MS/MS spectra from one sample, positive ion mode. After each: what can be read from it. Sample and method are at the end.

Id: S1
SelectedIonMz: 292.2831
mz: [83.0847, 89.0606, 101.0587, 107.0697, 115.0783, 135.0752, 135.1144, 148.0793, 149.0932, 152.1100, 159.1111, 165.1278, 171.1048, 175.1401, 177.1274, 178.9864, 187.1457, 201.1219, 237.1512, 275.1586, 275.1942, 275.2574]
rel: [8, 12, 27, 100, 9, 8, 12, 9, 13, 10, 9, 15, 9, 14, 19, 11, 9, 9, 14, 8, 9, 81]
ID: Tentative composition C16H38NO3+. Estimated probability 0.60. Retention time: 349 s.
Assigned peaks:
  m/z 275.2574 C16H35O3+ (loss of NH3)
  m/z 107.0697 C4H11O3+
  m/z 101.0587 C5H9O2+
  m/z 83.0847 C6H11+

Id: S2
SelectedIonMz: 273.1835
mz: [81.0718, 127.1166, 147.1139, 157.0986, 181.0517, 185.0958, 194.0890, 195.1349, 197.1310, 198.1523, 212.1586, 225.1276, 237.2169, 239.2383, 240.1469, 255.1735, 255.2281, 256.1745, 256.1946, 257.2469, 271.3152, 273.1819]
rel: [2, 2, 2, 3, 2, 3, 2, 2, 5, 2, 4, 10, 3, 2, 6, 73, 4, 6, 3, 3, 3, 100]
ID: Likely Galaxolidone, CC1COC(=O)c2cc3c(cc21)C(C)(C)C(C)C3(C)C or a close isomer (C18H24O2, [M+H]+). Estimated probability 0.75. Retention time: 388 s.
Assigned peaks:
  m/z 273.1819 C18H25O2+ precursor
  m/z 255.1735 C18H23O+ (loss of H2O)
  m/z 225.1276 C16H17O+ (loss of C2H8O)
  m/z 197.1310 C15H17+ (loss of C3H8O2)
  m/z 185.0958 C13H13O+ (loss of C5H12O)
Possible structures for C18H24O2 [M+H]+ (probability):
  Galaxolidone, CC1COC(=O)c2cc3c(cc21)C(C)(C)C(C)C3(C)C, p=43%
  not listed, p=57%

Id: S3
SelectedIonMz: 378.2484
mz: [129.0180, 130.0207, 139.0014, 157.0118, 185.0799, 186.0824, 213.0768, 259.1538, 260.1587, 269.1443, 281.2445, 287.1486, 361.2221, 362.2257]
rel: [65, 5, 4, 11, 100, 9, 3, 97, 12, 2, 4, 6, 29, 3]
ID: Likely Tributyl citrate, CCCCOC(=O)CC(O)(CC(=O)OCCCC)C(=O)OCCCC (C18H32O7, [M+NH4]+). Estimated probability 0.72. Retention time: 389 s.
Assigned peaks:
  m/z 361.2221 C18H33O7+ (loss of NH3)
  m/z 259.1538 C13H23O5+
  m/z 185.0799 C9H13O4+
  m/z 157.0118 C6H5O5+
  m/z 129.0180 C5H5O4+
Possible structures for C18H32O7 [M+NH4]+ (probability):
  Tributyl citrate, CCCCOC(=O)CC(O)(CC(=O)OCCCC)C(=O)OCCCC, p=72%
  dibutyl 2-(1-butylperoxyethenyl)-2-hydroxybutanedioate, C=C(OOCCCC)C(O)(CC(=O)OCCCC)C(=O)OCCCC, p=8%
  tris(2-methylpropyl) 2-hydroxypropane-1,2,3-tricarboxylate, CC(C)COC(=O)CC(O)(CC(=O)OCC(C)C)C(=O)OCC(C)C, p=7%
  CCCCOC(=O)CC(O)(CC(=O)OCC(C)C)C(=O)OCCCC, p=4%
  tributyl 1-hydroxypropane-1,2,3-tricarboxylate, CCCCOC(=O)CC(C(=O)OCCCC)C(O)C(=O)OCCCC, p=3%
  not listed, p=6%

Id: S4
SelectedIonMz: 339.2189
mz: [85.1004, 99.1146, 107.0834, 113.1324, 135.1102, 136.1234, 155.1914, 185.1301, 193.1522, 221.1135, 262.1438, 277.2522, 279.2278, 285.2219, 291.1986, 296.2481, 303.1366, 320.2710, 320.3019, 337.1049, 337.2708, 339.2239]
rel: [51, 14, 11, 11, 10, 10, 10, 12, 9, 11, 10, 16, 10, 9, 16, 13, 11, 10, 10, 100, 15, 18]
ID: By mass alone: 113.1324 C8H17+, 85.1004 C6H13+. Retention time: 398 s.

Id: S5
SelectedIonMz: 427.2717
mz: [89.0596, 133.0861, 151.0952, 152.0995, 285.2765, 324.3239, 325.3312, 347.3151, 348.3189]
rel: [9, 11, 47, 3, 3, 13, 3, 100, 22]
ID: [M+H]+ of C20H42O7S; a weak lead is 2-[2-(2-tetradecoxyethoxy)ethoxy]ethyl hydrogen sulfate, CCCCCCCCCCCCCCOCCOCCOCCOS(=O)(=O)O or something close to it. Likely class: Organic sulfuric acids and derivatives. Estimated probability 0.63. Retention time: 408 s.
Assigned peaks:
  m/z 347.3151 C20H43O4+ (loss of SO3)
  m/z 151.0952 C6H15O4+
  m/z 133.0861 C6H13O3+
  m/z 89.0596 C4H9O2+
Possible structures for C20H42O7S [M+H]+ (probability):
  2-[2-(2-tetradecoxyethoxy)ethoxy]ethyl hydrogen sulfate, CCCCCCCCCCCCCCOCCOCCOCCOS(=O)(=O)O, p=63%
  not listed, p=37%

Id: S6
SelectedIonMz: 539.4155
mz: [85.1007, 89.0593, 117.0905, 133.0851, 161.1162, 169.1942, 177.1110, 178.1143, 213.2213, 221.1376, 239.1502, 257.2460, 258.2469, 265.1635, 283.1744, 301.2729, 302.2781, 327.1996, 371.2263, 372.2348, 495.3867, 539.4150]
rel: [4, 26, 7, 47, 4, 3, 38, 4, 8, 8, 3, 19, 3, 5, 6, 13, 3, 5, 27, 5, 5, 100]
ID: [M+H]+ of C28H58O9; a weak lead is Octaethylene glycol monododecyl ether, CCCCCCCCCCCCOCCOCCOCCOCCOCCOCCOCCOCCO or something close to it. Likely class: Organooxygen compounds. Estimated probability 0.50. Retention time: 411 s.
Assigned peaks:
  m/z 539.4150 C28H59O9+ precursor
  m/z 495.3867 C26H55O8+ (loss of C2H4O)
  m/z 371.2263 C16H35O9+
  m/z 327.1996 C14H31O8+
  m/z 301.2729 C18H37O3+
  m/z 283.1744 C12H27O7+
  m/z 265.1635 C12H25O6+
  m/z 257.2460 C16H33O2+
  m/z 221.1376 C10H21O5+
  m/z 213.2213 C14H29O+
  m/z 177.1110 C8H17O4+
  m/z 169.1942 C12H25+
  m/z 161.1162 C8H17O3+
  m/z 133.0851 C6H13O3+
  m/z 117.0905 C6H13O2+
  m/z 89.0593 C4H9O2+
  m/z 85.1007 C6H13+
Possible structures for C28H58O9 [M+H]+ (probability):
  Octaethylene glycol monododecyl ether, CCCCCCCCCCCCOCCOCCOCCOCCOCCOCCOCCOCCO, p=50%
  not listed, p=50%

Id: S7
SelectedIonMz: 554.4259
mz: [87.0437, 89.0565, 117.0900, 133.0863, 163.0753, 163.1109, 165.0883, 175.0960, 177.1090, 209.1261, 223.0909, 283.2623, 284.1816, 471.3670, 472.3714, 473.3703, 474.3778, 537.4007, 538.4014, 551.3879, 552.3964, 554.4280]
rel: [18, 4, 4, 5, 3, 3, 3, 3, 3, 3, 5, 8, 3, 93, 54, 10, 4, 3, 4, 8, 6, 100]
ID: Formula candidates: C28H60NO9+ (75% of fragment height). Assuming C28H60NO9+: fragments: 471.3670 C27H51O6+, 283.2623 C18H35O2+, 133.0863 C6H13O3+, 117.0900 C6H13O2+, 87.0437 C4H7O2+. Retention time: 446 s.

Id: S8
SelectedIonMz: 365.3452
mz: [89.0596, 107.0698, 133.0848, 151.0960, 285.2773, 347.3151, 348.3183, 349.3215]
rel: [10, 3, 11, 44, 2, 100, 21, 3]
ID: Tentative composition C20H46NO4+. What was isolated is the M+1 isotope of that ion. Estimated probability 0.74. Retention time: 459 s.

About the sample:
Species named by the depositors: Homo sapiens
Mass spectrometer: maXis
Preparation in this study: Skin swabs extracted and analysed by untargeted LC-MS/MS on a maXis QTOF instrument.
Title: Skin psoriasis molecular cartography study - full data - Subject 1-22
Keywords: Skin, Psoriasis
MassIVE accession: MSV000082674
